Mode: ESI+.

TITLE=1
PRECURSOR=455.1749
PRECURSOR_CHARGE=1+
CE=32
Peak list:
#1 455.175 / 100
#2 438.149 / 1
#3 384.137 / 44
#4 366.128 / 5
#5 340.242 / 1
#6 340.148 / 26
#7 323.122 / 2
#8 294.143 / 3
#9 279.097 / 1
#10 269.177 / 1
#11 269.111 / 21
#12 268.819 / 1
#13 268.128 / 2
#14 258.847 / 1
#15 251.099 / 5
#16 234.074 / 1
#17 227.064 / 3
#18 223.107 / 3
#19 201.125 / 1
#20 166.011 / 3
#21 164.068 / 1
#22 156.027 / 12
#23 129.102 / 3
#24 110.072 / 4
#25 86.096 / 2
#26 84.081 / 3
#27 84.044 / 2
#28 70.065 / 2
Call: Best ion formula, uncertain: C17H28N4NaO9+. Eluted at 289 s.
Annotated peaks: 455.175: precursor | 384.137: C14H23N3NaO8+ | 366.128: C14H21N3NaO7+ | 340.148: C13H23N3NaO6+ | 294.143: C12H21N3NaO4+ | 269.111: C10H18N2NaO5+ | 251.099: C7H15N4O6+ | 227.064: C7H12N2NaO5+ | 223.107: C11H15N2O3+ | 166.011: C5H5NNaO4+ | 156.027: C4H7NNaO4+ | 129.102: C6H13N2O+ | 110.072: C5H8N3+ | 86.096: C5H12N+ | 84.081: C5H10N+ | 84.044: C4H6NO+ | 70.065: C4H8N+

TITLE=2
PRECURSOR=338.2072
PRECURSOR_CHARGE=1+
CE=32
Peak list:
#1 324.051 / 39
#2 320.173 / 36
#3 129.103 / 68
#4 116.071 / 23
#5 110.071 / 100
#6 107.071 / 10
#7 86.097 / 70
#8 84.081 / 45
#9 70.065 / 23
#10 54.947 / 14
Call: Formula candidates: C17H28N3O4+ (71% of fragment height). The first would be C17H27N3O4 as [M+H]+. Under C17H28N3O4+: peaks explained: 129.103 C6H13N2O+, 116.071 C5H10NO2+, 110.071 C5H8N3+, 86.097 C5H12N+, 84.081 C5H10N+, 70.065 C4H8N+. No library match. Eluted at 289 s.

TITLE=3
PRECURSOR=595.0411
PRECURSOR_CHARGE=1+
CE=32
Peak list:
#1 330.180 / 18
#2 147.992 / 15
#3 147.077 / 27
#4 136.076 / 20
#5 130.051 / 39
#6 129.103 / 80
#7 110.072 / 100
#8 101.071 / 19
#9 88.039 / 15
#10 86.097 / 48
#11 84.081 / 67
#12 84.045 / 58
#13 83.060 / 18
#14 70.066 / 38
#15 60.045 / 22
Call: Low-mass fragments fit 147.077 C5H11N2O3+, 130.051 C5H8NO3+, 129.103 C6H13N2O+, 110.072 C5H8N3+, 101.071 C4H9N2O+, 86.097 C5H12N+, 84.081 C5H10N+, 84.045 C4H6NO+, 83.060 C4H7N2+, 70.066 C4H8N+, 60.045 C2H6NO+. No confident formula. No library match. Eluted at 297 s.

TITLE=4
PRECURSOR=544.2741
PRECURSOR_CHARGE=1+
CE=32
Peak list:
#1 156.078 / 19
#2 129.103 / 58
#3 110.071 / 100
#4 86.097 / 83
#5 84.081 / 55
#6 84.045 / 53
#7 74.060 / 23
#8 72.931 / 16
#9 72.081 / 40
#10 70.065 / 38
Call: Low-mass fragments fit 110.071 C5H8N3+, 86.097 C5H12N+, 84.081 C5H10N+, 74.060 C3H8NO+, 72.081 C4H10N+, 70.065 C4H8N+. No confident formula. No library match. Eluted at 296 s.

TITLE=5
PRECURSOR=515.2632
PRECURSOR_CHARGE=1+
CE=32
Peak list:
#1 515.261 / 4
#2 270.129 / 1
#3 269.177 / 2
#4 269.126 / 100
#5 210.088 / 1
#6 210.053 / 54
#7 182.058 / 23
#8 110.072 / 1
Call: Best ion formula, uncertain: C28H36N4NaO4+. Eluted at 288 s.
Annotated peaks: 515.261: precursor | 269.126: C14H18N2NaO2+ | 210.053: C11H9NNaO2+ | 182.058: C10H9NNaO+

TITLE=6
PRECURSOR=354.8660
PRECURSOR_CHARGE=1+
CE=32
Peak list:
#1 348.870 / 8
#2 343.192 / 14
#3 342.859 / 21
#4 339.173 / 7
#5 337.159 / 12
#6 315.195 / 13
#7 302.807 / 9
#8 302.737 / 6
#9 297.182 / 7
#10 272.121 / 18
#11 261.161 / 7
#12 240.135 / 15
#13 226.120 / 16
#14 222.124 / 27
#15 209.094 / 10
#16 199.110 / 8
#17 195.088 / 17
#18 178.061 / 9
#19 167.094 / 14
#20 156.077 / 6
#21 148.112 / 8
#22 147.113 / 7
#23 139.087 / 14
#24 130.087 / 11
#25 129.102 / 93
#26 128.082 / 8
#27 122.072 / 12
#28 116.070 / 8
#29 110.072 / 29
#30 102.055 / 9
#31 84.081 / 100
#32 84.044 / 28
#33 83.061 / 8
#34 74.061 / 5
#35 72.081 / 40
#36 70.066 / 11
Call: Low-mass fragments fit 148.112 C10H14N+, 147.113 C6H15N2O2+, 139.087 C7H11N2O+, 130.087 C6H12NO2+, 129.102 C6H13N2O+, 128.082 C5H10N3O+, 116.070 C5H10NO2+, 110.072 C5H8N3+, 102.055 C4H8NO2+, 84.081 C5H10N+, 84.044 C4H6NO+, 83.061 C4H7N2+, 74.061 C3H8NO+, 72.081 C4H10N+, 70.066 C4H8N+. No confident formula. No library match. Eluted at 291 s.

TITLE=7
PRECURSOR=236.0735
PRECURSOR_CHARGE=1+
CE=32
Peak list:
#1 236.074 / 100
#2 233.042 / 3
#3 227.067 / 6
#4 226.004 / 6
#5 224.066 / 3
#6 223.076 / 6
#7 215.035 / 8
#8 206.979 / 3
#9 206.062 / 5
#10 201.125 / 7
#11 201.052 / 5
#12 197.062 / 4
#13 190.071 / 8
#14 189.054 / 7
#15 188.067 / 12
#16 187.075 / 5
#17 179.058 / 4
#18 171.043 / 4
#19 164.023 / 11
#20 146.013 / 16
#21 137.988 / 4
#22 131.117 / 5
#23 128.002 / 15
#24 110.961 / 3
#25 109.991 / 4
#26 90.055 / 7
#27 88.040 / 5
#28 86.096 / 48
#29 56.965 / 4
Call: Neutral losses: CH2O to 206.062. Low-mass fragments fit 90.055 C3H8NO2+. No confident formula. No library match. Eluted at 289 s.

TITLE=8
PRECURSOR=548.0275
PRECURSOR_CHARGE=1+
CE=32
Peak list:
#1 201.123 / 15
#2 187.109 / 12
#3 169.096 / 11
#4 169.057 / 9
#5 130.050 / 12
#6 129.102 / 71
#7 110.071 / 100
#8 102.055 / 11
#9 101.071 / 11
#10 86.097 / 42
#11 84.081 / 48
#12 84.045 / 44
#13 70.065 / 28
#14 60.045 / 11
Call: Low-mass fragments fit 130.050 C5H8NO3+, 129.102 C6H13N2O+, 110.071 C5H8N3+, 102.055 C4H8NO2+, 101.071 C4H9N2O+, 86.097 C5H12N+, 84.081 C5H10N+, 84.045 C4H6NO+, 70.065 C4H8N+, 60.045 C2H6NO+. No confident formula. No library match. The spectrum may be mixed. Eluted at 297 s.

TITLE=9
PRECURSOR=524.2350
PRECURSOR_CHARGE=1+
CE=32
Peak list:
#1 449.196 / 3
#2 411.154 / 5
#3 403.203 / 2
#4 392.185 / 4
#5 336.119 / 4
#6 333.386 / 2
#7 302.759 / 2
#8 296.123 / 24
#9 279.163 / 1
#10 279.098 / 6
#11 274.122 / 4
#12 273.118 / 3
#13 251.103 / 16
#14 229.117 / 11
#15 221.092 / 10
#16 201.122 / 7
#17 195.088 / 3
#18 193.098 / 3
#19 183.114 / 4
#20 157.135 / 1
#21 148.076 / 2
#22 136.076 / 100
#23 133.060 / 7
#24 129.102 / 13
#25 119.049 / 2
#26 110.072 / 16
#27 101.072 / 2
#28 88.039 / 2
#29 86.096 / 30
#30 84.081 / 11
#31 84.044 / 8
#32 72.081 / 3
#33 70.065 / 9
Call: Tentatively CC(C)CC(NC(=O)C(N)Cc1ccc(O)cc1)C(=O)NC(CC(=O)O)C(=O)NC(CC(N)=O)C(=O)O or a related isomer (C23H33N5O9, [M+H]+). Eluted at 296 s.
Annotated peaks: 336.119: C15H18N3O6+ | 279.098: C13H15N2O5+ | 251.103: C12H15N2O4+ | 229.117: C8H15N5O3+• | 221.092: C11H13N2O3+ | 136.076: C8H10NO+ | 133.060: C4H9N2O3+ | 129.102: C6H13N2O+ | 110.072: C5H8N3+ | 86.096: C5H12N+ | 84.081: C5H10N+ | 84.044: C4H6NO+ | 70.065: C4H8N+

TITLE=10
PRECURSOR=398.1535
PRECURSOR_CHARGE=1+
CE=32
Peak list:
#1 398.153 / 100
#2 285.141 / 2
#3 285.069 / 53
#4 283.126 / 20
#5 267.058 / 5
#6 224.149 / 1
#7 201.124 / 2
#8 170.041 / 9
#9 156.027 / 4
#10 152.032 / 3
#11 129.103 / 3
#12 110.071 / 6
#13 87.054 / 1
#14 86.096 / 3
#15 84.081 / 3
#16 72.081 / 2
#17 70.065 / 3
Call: Tentatively Asp-Ile-Glu, CCC(C)C(NC(=O)C(N)CC(=O)O)C(=O)NC(CCC(=O)O)C(=O)O or a related isomer (C15H25N3O8, [M+Na]+). Class: Polypeptides. Eluted at 291 s.
Annotated peaks: 398.153: precursor | 285.069: C9H14N2NaO7+ | 283.126: C11H20N2NaO5+ | 201.124: C9H17N2O3+ | 156.027: C4H7NNaO4+ | 152.032: C5H7NNaO3+ | 129.103: C6H13N2O+ | 110.071: C5H8N3+ | 86.096: C5H12N+ | 84.081: C5H10N+ | 70.065: C4H8N+

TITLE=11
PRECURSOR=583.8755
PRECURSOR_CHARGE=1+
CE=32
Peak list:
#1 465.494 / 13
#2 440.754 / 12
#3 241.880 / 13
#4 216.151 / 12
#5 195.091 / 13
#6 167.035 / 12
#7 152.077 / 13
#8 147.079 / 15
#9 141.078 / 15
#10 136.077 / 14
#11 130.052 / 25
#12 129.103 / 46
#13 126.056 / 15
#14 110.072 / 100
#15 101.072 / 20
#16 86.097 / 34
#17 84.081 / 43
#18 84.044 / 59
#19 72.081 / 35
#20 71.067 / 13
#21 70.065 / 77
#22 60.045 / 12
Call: Low-mass fragments fit 110.072 C5H8N3+, 101.072 C4H9N2O+, 86.097 C5H12N+, 84.081 C5H10N+, 84.044 C4H6NO+, 72.081 C4H10N+, 70.065 C4H8N+, 60.045 C2H6NO+. No confident formula. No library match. The spectrum may be mixed. Eluted at 297 s.

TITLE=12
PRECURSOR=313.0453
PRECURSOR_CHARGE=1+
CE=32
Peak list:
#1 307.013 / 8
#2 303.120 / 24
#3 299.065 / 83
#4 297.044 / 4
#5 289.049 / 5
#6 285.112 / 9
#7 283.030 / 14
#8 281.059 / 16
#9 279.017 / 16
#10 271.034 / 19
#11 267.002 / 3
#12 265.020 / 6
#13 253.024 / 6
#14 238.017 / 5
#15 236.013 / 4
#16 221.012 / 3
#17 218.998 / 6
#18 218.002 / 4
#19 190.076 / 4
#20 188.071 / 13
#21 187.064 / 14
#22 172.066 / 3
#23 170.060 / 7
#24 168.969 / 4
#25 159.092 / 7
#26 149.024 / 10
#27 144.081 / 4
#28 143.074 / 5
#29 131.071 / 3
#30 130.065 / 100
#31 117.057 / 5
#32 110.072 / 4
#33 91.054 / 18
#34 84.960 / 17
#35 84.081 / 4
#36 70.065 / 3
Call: Neutral losses: C2H2O to 271.034. Low-mass fragments fit 91.054 C7H7+. No confident formula. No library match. Eluted at 289 s.

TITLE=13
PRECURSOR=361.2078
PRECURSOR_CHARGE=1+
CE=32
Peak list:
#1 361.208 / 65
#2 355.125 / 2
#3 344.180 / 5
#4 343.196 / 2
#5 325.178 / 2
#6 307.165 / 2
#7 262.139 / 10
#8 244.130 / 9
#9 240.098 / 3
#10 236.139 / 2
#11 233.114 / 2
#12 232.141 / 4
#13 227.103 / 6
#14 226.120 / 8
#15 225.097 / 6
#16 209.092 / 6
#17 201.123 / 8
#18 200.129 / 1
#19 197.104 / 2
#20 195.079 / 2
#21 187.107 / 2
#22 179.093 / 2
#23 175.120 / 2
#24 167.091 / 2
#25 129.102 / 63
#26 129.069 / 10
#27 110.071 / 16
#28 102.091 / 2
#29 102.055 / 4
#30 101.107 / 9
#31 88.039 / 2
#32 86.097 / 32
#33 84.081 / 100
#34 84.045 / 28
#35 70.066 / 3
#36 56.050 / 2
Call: Best ion formula, uncertain: C15H29N4O6+. The call may need more than this one scan. Eluted at 292 s.
Annotated peaks: 361.208: precursor | 262.139: C10H20N3O5+ | 244.130: C10H18N3O4+ | 227.103: C10H15N2O4+ | 201.123: C9H17N2O3+ | 129.102: C6H13N2O+ | 110.071: C5H8N3+ | 102.055: C4H8NO2+ | 101.107: C5H13N2+ | 86.097: C5H12N+ | 84.081: C5H10N+ | 84.045: C4H6NO+

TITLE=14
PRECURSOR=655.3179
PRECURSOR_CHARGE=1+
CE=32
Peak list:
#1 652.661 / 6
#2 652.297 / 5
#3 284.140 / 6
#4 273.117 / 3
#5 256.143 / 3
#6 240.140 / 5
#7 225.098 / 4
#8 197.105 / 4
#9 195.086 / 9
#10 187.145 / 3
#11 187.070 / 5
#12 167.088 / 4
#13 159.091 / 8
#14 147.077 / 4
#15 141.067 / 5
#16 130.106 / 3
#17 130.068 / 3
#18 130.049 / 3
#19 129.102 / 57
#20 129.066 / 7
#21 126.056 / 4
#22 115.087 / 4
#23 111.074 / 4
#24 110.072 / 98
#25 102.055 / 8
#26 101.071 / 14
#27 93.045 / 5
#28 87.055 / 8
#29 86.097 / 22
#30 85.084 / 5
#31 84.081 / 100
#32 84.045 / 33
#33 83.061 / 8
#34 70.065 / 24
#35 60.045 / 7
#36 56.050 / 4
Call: Low-mass fragments fit 129.102 C6H13N2O+, 129.066 C5H9N2O2+, 110.072 C5H8N3+, 102.055 C4H8NO2+, 101.071 C4H9N2O+, 93.045 C5H5N2+, 87.055 C3H7N2O+, 86.097 C5H12N+, 84.081 C5H10N+, 84.045 C4H6NO+, 83.061 C4H7N2+, 70.065 C4H8N+, 60.045 C2H6NO+. No confident formula. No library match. The spectrum may be mixed. Eluted at 296 s.

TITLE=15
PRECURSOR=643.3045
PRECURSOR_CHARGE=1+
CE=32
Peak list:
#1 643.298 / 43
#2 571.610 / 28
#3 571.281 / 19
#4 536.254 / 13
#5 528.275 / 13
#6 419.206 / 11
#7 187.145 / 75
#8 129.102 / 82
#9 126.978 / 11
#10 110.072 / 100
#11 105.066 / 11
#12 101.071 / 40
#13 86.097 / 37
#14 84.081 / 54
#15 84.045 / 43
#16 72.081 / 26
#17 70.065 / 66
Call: Low-mass fragments fit 129.102 C6H13N2O+, 110.072 C5H8N3+, 105.066 C3H9N2O2+, 101.071 C4H9N2O+, 86.097 C5H12N+, 84.081 C5H10N+, 84.045 C4H6NO+, 72.081 C4H10N+, 70.065 C4H8N+. No confident formula. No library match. Eluted at 294 s.

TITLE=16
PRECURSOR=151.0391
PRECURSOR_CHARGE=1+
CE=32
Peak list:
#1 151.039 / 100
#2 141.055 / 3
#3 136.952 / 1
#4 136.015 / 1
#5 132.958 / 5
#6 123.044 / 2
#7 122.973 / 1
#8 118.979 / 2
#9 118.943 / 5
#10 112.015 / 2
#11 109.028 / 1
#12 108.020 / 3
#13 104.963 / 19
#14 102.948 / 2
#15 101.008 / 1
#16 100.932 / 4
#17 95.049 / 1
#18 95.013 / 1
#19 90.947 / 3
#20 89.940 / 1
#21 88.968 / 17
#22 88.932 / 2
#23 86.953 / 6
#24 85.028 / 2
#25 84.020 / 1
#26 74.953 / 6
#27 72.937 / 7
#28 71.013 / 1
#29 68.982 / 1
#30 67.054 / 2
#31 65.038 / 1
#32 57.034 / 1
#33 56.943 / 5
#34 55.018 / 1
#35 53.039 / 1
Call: Likely inorganic or metal-containing ion. Eluted at 289 s.

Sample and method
Species: Homo sapiens
MS platform: Thermo Q Exactive HF-X Orbitrap
Preparation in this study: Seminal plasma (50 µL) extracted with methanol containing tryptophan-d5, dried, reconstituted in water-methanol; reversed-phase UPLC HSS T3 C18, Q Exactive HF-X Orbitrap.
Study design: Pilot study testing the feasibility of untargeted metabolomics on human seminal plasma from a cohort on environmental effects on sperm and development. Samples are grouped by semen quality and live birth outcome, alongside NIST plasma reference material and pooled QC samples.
Material: seminal plasma
Birth outcome: Live birth
Clinical group: normal semen quality
Sample metadata: seminal quality: NSQ
Title: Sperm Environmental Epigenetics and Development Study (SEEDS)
